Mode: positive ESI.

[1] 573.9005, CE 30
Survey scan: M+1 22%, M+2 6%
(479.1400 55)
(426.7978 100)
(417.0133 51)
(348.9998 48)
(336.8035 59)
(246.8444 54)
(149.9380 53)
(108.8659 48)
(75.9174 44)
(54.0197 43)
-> Likely inorganic or metal-containing ion. Confidence 0.65. Elutes at 1293 s.

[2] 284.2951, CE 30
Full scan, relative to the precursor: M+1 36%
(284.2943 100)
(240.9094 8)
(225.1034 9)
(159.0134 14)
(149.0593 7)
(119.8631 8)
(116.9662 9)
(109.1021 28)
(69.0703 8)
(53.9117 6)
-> Tentative composition C18H38NO+. Elutes at 1297 s.

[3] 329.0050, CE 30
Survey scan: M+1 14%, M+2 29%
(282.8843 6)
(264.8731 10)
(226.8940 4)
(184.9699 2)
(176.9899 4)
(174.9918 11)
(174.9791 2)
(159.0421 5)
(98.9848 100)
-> Likely inorganic or metal-containing ion. A better scan would help confirm this. Confidence 0.78. Elutes at 1301 s.

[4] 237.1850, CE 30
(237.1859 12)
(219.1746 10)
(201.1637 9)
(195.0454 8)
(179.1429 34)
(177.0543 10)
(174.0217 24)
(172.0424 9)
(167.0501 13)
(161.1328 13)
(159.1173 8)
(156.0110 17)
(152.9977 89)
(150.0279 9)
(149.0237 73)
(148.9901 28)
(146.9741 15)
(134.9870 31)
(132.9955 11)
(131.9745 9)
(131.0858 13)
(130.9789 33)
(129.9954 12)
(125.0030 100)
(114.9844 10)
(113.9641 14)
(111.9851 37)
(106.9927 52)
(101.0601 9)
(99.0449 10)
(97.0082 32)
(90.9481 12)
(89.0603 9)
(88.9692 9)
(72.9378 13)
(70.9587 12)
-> Tentative composition C15H25O2+. The call may need more than this one scan. Much of the strong signal is not assigned to this ion. The spectrum may be mixed. Elutes at 1301 s.

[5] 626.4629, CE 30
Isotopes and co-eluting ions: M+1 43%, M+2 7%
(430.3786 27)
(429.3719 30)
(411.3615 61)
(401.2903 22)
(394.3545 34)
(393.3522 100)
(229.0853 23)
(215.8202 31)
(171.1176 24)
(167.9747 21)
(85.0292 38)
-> Tentative composition C35H64NO8+. Much of the strong signal is not assigned to this ion. Elutes at 1314 s.

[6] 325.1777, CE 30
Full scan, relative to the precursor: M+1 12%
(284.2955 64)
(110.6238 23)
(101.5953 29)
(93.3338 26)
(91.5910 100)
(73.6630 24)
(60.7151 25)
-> The ion is C16H30KO4+. This ion alone may not settle the call. Much of the strong signal is not assigned to this ion. Elutes at 1319 s.

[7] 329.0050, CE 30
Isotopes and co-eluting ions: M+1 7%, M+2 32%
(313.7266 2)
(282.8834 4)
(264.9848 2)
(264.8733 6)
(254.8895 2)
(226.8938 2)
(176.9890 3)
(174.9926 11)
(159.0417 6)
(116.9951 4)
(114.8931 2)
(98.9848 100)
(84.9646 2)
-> Likely inorganic or metal-containing ion. A better scan would help confirm this. Confidence 0.78. Elutes at 1322 s.

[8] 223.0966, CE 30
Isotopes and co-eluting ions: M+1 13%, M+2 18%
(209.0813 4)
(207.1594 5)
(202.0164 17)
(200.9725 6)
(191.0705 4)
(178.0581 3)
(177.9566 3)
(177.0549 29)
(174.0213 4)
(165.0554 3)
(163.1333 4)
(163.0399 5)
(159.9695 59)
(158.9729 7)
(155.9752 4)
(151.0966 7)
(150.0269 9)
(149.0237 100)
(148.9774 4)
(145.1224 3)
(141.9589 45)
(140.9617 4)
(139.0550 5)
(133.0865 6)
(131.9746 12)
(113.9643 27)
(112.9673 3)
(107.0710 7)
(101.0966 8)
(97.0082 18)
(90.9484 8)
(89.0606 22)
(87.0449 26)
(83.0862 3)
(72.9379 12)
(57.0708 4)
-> Likely Diethyl phthalate, CCOC(=O)c1ccccc1C(=O)OCC or a close isomer (C12H14O4, [M+H]+). Much of the strong signal is not assigned to this ion. Elutes at 1322 s.

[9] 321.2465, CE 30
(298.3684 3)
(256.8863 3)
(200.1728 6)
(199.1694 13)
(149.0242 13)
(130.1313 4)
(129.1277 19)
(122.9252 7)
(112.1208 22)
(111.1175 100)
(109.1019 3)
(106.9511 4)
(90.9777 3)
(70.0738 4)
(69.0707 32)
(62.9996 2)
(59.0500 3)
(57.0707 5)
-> C16H34NO5+; most likely C16H30O5 as [M+NH4]+. No structure assigned. The selected precursor is its M+1 isotope peak. Confidence 0.88. Elutes at 1325 s.

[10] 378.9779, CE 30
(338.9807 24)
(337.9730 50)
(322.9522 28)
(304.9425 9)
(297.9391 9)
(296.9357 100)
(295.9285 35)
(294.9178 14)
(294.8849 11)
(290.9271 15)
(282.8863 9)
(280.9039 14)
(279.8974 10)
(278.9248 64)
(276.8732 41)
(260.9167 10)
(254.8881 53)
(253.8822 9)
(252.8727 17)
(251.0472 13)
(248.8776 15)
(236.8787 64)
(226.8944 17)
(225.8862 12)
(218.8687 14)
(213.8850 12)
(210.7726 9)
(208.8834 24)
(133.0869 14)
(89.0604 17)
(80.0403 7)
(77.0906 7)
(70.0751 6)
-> Likely inorganic or metal-containing ion. Confidence 0.80. The spectrum may be mixed. Elutes at 1325 s.

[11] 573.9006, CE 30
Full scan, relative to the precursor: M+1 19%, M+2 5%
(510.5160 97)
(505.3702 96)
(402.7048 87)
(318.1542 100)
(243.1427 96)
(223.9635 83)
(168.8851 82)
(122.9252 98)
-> Likely inorganic or metal-containing ion. Confidence 0.65. Elutes at 1327 s.

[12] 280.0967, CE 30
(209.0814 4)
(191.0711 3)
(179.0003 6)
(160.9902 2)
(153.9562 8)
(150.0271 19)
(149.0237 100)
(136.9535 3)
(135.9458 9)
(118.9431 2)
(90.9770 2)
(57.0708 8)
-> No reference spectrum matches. Tentative formulas, best first: C17H14NO3+, score 0.63. If right, neutral C17H13NO3, [M+H]+. Elutes at 1327 s.

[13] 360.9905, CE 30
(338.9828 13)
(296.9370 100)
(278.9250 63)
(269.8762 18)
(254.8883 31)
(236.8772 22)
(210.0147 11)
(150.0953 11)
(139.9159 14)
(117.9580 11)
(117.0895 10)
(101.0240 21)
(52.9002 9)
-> Likely inorganic or metal-containing ion. Confidence 0.80. Elutes at 1330 s.

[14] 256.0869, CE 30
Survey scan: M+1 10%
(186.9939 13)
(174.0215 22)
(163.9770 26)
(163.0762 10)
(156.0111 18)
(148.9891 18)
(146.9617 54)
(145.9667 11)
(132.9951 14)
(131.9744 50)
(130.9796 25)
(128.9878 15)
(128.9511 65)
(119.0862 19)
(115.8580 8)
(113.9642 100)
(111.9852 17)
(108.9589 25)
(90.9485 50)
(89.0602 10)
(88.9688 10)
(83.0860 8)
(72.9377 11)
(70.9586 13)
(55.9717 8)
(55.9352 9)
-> Probably not a sample metabolite as such: iron adduct ion, FeC10H20N2O2+. Confidence 0.95. Elutes at 1331 s.

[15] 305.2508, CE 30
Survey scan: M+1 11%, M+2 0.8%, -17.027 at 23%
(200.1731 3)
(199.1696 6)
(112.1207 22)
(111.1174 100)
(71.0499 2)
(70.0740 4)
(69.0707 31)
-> [M+NH4]+ of C16H30O4; best candidate, uncertain: 2,2,4-Trimethyl-1,3-pentadienol diisobutyrate, CC(C)C(=O)OCC(C)(C)C(OC(=O)C(C)C)C(C)C. The selected precursor is its M+1 isotope peak. Confidence 0.57. Elutes at 1334 s.

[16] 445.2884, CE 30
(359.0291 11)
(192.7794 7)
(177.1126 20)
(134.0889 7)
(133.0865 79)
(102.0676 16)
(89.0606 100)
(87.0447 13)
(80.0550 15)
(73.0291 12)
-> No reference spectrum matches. Formula: undetermined. Elutes at 1339 s.

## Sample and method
Organism listed for the study: Reticulitermes speratus
Mass spectrometer: Q Exactive
Run details: organism: Reticulitermes speratus; isolate: KF_MT548; tissue: King food
